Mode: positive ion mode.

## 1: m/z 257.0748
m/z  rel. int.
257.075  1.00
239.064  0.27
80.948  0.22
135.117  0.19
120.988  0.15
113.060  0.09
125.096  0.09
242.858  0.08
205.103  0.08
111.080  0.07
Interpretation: [M+Na]+ of C8H14N2O6; best candidate, uncertain: Ethylenediaminetriacetic acid, O=C(O)CNCCN(CC(=O)O)CC(=O)O. Another ion of the same compound would help confirm this. (p = 0.66). RT = 370 s

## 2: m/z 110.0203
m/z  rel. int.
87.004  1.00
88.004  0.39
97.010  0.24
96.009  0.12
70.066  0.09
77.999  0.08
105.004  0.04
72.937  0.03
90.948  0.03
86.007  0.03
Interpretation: Probably not a sample metabolite as such: magnesium adduct ion, MgC2H4N3O+. (p = 0.91). RT = 371 s

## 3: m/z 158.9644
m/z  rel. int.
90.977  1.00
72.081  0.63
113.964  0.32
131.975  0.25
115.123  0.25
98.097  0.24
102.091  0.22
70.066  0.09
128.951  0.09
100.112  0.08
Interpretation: Reads as inorganic or metal-containing ion. A better scan would help confirm this. (p = 0.78). RT = 372 s

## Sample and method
Species: Rattus norvegicus
Mass spectrometer: Q Exactive
Sex: female
Dataset: Nicotine Feeding Response Metabolomics
